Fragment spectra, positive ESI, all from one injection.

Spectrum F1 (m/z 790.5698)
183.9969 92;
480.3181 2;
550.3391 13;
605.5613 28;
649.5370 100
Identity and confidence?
Best ion formula, uncertain: C46H81NO7P+. Observed at 39.7 min.

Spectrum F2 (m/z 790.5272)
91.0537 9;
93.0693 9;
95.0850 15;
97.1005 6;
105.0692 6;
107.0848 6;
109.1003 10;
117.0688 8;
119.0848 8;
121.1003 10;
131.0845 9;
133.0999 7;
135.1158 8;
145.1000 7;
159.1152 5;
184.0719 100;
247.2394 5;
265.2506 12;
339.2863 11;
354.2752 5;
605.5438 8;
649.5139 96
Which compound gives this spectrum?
Small ions: 159.1152 C12H15+, 145.1000 C11H13+, 135.1158 C10H15+, 133.0999 C10H13+, 131.0845 C10H11+, 121.1003 C9H13+, 119.0848 C9H11+, 117.0688 C9H9+, 109.1003 C8H13+, 107.0848 C8H11+, 105.0692 C8H9+, 97.1005 C7H13+, 95.0850 C7H11+, 93.0693 C7H9+, 91.0537 C7H7+. Observed at 38.7 min.

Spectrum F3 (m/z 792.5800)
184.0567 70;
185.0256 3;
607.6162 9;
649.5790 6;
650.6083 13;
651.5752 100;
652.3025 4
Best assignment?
Best ion formula, uncertain: C46H83NO7P+. Observed at 39.3 min.

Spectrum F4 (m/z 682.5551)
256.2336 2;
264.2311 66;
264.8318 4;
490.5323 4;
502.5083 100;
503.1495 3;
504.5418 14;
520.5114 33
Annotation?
Reads as inorganic or metal-containing ion. Estimated probability 0.80. Observed at 38.5 min.

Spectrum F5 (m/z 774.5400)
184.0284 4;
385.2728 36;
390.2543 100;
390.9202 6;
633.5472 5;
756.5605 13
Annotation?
Best ion formula, uncertain: C45H77NO7P+. Observed at 41.6 min.

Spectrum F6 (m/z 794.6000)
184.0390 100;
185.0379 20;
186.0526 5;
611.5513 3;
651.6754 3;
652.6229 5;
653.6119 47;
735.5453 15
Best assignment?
Best ion formula, uncertain: C46H85NO7P+. A better scan would help confirm this. Observed at 40.5 min.

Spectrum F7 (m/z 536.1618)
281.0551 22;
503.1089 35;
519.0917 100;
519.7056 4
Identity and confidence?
Reads as siloxane background ion. A better scan would help confirm this. Estimated probability 0.93. Observed at 41.0 min.

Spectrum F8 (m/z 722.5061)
359.2603 31;
364.2463 100 [C21H34NO4+];
704.5327 15
Best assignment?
Tentatively the lipid PE 36:4 (C41H74NO8P, [M+H-H2O]+). A better scan would help confirm this. Estimated probability 0.68. Observed at 39.7 min.

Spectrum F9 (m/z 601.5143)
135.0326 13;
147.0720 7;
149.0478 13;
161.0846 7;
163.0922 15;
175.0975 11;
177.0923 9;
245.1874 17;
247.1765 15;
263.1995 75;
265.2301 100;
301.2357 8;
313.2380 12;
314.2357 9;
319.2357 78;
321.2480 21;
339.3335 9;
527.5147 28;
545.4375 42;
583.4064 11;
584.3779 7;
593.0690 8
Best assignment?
Best ion formula, uncertain: C39H69O4+. A better scan would help confirm this. Observed at 40.7 min.

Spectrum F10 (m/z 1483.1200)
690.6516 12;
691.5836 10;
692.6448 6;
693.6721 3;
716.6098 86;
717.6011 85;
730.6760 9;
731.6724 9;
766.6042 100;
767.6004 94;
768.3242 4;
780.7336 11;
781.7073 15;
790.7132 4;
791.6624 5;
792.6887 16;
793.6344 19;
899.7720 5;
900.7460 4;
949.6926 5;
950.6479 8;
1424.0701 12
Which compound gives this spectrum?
Best ion formula, uncertain: C81H162NO17P2+. Some main peaks are unassigned, so the spectrum may be mixed. Observed at 41.5 min.

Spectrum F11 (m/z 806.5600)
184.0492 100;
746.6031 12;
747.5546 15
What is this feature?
Best ion formula, uncertain: C46H81NO8P+. A better scan would help confirm this. Observed at 38.4 min.

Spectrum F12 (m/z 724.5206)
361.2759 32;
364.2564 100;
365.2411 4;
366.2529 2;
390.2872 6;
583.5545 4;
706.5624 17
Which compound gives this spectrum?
The ion is C41H75NO7P+. Some main peaks are unassigned, so the spectrum may be mixed. Observed at 41.8 min.

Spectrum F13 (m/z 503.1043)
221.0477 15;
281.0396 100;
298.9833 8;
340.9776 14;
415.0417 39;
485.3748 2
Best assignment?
Reads as siloxane background ion. A better scan would help confirm this. Estimated probability 0.93. Observed at 41.3 min.

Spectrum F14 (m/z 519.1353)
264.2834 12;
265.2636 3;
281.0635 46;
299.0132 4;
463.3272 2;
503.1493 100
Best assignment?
Reads as siloxane background ion. A better scan would help confirm this. Estimated probability 0.93. Observed at 41.4 min.

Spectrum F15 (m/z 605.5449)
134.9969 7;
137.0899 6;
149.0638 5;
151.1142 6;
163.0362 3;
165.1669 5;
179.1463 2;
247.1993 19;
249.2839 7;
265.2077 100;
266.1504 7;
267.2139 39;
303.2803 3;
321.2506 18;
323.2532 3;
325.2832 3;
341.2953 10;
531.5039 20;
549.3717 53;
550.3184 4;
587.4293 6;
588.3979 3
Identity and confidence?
The ion is C39H73O4+. A better scan would help confirm this. Observed at 37.9 min.

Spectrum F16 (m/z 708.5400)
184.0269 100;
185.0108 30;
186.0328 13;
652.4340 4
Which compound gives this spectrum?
Tentative formulas, best first: C38H80NO6P2+ 0.28. Observed at 38.4 min.

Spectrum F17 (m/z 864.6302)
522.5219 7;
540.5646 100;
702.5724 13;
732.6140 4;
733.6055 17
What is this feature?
Best ion formula, uncertain: C46H90NO13+. A better scan would help confirm this. Observed at 38.4 min.

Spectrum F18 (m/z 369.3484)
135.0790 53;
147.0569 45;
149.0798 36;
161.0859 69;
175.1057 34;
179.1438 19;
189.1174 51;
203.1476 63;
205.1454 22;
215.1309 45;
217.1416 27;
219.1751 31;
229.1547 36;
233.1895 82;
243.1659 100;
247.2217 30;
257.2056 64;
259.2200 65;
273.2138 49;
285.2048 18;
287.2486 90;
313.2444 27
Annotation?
The ion is C27H45+. A better scan would help confirm this. Some main peaks are unassigned, so the spectrum may be mixed. Observed at 40.2 min.

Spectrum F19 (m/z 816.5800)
184.0117 100 [C5H8NNaO3P+];
184.8038 3;
506.3889 3;
550.3601 18;
631.5896 9;
674.5680 4;
675.5895 9;
756.5533 14;
757.5518 7;
772.5655 4;
773.5388 2
What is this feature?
Tentatively the lipid PC O-38:5 (C46H84NO7P, [M+Na]+). This ion alone may not settle the call. Estimated probability 0.51. Observed at 40.7 min.

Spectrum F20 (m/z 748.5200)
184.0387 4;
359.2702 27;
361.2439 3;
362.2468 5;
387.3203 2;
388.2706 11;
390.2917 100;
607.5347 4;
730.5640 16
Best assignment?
The ion is C43H75NO7P+. A better scan would help confirm this. Observed at 39.1 min.

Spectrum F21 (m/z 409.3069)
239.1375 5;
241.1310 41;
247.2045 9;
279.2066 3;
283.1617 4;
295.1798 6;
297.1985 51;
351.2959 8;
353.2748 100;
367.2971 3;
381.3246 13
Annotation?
Best ion formula, uncertain: C28H41O2+. A better scan would help confirm this. Some main peaks are unassigned, so the spectrum may be mixed. Observed at 40.6 min.

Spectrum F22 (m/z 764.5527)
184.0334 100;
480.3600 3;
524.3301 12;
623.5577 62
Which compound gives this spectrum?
Best ion formula, uncertain: C44H79NO7P+. Some main peaks are unassigned, so the spectrum may be mixed. Observed at 37.9 min.

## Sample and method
Sample origin: Homo sapiens
Instrument: LTQ Orbitrap Velos
Preparation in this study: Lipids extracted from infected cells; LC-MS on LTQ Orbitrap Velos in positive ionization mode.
Treatment: icSARS-CoV delta ORF6 mutant infection
Material: cells
Method: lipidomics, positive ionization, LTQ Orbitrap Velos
Strain: 2B4
Time: 36 h post-infection
Dose: MOI 5
Data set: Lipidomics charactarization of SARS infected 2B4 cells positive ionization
